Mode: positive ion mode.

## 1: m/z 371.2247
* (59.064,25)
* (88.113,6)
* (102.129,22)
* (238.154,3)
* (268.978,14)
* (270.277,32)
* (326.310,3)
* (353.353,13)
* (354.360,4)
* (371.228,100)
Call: Small ions: 102.129 C6H16N+, 88.113 C5H14N+. RT 2.6 min.

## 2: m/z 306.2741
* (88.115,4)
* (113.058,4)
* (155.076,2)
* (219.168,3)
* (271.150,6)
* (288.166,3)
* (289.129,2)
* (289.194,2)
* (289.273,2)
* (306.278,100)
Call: No confident match or formula. RT 3.1 min.

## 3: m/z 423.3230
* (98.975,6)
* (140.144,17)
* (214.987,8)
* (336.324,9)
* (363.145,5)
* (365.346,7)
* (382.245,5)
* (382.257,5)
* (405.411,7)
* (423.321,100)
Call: Ion formula probably C27H44NaO2+. Another ion of the same compound would help confirm this. RT 3.5 min.

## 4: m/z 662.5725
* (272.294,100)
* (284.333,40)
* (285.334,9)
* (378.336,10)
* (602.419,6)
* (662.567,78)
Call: Formula candidates: C41H76NO5+ (58% of fragment height). If C41H76NO5+: main product ions: 378.336 C24H44NO2+, 284.333 C19H42N+, 272.294 C17H38NO+. RT 4.0 min.

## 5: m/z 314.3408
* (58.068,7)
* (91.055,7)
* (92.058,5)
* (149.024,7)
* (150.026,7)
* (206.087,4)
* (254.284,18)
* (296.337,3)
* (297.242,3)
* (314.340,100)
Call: Ion formula probably C20H44NO+. RT 4.5 min.

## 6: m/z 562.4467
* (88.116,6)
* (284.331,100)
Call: Formula candidates: C34H60NO5+ (52% of fragment height). RT 4.7 min.

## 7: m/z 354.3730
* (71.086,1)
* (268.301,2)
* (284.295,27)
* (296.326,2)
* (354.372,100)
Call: Ion C23H48NO+, likely [M+H]+ of C23H47NO; structure open. RT 4.9 min.
Peaks: m/z 354.372 C23H48NO+ precursor | m/z 284.295 C18H38NO+ loss of C5H10 | m/z 268.301 C18H38N+ loss of C5H10O | m/z 71.086 C5H11+
Chance of each structure for C23H47NO [M+H]+: CCCCCCCCCCCCCCCCCC(=O)NCC(C)CC (in silico): 0.07 | amylamine-C18:0, CCCCCCCCCCCCCCCCCC(=O)NCCCCC: 0.05 | N-(3-methylbutyl)octadecanamide, CCCCCCCCCCCCCCCCCC(=O)NCCC(C)C: 0.03 | none of these: 0.85

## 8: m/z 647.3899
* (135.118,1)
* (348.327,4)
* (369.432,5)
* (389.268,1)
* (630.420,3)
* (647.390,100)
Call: Ion formula probably C37H57N2NaO4P+. Another ion of the same compound would help confirm this. RT 5.0 min.

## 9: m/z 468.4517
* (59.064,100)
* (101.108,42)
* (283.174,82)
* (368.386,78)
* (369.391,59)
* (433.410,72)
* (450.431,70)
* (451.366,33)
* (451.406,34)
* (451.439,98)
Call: Small ions: 101.108 C5H13N2+. RT 5.2 min.

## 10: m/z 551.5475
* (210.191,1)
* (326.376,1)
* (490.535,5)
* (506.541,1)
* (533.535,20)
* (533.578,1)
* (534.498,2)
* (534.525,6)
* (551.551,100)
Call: Neutral losses: NH3 to 534.525, H2O to 533.535. RT 5.9 min.

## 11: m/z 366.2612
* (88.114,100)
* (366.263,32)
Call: Ion formula probably C21H36NO4+. A better scan would help confirm this. RT 6.2 min.

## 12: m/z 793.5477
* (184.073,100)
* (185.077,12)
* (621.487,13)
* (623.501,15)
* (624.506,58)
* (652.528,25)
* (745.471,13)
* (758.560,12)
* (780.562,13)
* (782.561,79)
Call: Ion formula probably C44H78N2O8P+. RT 6.3 min.

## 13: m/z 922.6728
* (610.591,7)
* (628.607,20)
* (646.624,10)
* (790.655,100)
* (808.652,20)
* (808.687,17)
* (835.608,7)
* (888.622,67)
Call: Ion formula probably C48H96N3O11S+. Another ion of the same compound would help confirm this. RT 6.4 min.
Peaks: m/z 835.608 C44H87N2O10S+ loss of C4H9NO | m/z 808.687 C45H94NO10+ loss of C3H2N2OS | m/z 808.652 C44H90NO11+ loss of C4H6N2S | m/z 628.607 C39H82NO2S+

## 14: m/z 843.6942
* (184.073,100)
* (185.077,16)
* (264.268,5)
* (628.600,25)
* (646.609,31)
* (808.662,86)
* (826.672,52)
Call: Neutral losses: NH3 to 826.672, H2O + NH3 to 808.662. RT 7.8 min.

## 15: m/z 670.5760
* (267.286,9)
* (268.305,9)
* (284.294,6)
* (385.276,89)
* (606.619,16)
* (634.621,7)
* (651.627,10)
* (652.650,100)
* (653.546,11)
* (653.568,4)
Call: Ion formula probably C41H77NNaO4+. Another ion of the same compound would help confirm this. RT 8.4 min.

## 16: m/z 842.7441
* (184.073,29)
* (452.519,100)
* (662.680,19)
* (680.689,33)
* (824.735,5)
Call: Ion C50H100NO8+, likely [M+H]+ of C50H99NO8; structure open. Class: Sphingolipids. RT 9.0 min.
Peaks: m/z 824.735 C50H98NO7+ loss of H2O | m/z 680.689 C44H90NO3+ loss of C6H10O5 | m/z 662.680 C44H88NO2+ loss of C6H12O6 | m/z 452.519 C31H66N+ | m/z 184.073 C9H12O4+•

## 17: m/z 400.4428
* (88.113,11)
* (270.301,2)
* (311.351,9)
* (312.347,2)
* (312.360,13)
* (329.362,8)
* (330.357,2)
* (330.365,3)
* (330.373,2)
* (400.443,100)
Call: Small ions: 88.113 C5H14N+. RT 9.0 min.

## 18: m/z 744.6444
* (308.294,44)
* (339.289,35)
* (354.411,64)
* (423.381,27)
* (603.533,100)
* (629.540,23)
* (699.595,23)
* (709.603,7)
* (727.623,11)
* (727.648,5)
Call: Neutral losses: NH3 to 727.623. Formula candidates: C47H86NO5+ (85% of fragment height). RT 9.0 min.

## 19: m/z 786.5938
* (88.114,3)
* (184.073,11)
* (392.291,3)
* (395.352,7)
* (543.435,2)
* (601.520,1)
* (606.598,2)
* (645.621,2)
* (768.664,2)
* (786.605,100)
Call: Ion formula probably C44H85NO8P+. A better scan would help confirm this. RT 9.1 min.
Peaks: m/z 786.605 C44H85NO8P+ precursor | m/z 645.621 C43H81O3+ loss of CH4NO5P | m/z 606.598 C43H76N+ loss of CH9O8P | m/z 601.520 C39H69O4+ loss of C5H16NO4P | m/z 395.352 C25H47O3+ | m/z 392.291 C20H43NO4P+ | m/z 184.073 C5H15NO4P+

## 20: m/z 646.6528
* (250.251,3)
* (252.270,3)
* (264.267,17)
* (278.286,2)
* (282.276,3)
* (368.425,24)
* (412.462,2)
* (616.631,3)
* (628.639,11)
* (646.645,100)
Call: Ion C43H84NO2+, likely [M+H-H2O]+ of C43H85NO3; structure open. A better scan would help confirm this. RT 9.1 min.
Peaks: m/z 646.645 C43H84NO2+ precursor | m/z 628.639 C43H82NO+ loss of H2O | m/z 368.425 C25H54N+ | m/z 278.286 C19H36N+ | m/z 264.267 C18H34N+ | m/z 252.270 C17H34N+ | m/z 250.251 C17H32N+

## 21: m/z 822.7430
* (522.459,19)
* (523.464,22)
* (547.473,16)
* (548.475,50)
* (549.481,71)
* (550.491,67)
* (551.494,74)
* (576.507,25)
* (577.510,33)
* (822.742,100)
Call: Ion formula probably C51H98NO6+. What was isolated is the M+2 isotope of that ion. RT 10.1 min.

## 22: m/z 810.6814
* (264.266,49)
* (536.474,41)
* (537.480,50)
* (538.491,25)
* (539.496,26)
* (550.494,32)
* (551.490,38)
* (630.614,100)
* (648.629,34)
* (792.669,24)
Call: Ion C48H92NO8+, likely [M+H]+ of C48H91NO8; structure open. RT 10.2 min.
Peaks: m/z 792.669 C48H90NO7+ loss of H2O | m/z 648.629 C42H82NO3+ loss of C6H10O5 | m/z 630.614 C42H80NO2+ loss of C6H12O6

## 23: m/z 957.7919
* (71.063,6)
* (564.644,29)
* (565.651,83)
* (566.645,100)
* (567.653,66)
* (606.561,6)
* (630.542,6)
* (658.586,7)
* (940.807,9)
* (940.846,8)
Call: Ion formula probably C61H106NaO6+. Another ion of the same compound would help confirm this. RT 10.8 min.

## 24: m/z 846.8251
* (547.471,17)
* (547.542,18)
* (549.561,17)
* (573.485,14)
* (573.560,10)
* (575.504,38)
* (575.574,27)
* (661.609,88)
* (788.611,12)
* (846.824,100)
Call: Ion formula probably C55H108NO4+. Another ion of the same compound would help confirm this. RT 11.2 min.
Peaks: m/z 846.824 C55H108NO4+ precursor | m/z 661.609 C43H81O4+ loss of C12H27N | m/z 575.574 C39H75O2+ | m/z 573.560 C39H73O2+ | m/z 549.561 C37H73O2+ | m/z 547.542 C37H71O2+

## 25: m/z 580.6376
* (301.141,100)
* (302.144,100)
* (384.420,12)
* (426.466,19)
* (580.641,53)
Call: Ion formula probably C39H82NO+. This spectrum alone may not be enough to confirm it. Much of the strong signal is not assigned to this ion. RT 11.4 min.

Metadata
Organism: Mus musculus
Time: 16 weeks of age
Strain: C57BL/6
Treatment: control diet
Material: dorsal root ganglia
Data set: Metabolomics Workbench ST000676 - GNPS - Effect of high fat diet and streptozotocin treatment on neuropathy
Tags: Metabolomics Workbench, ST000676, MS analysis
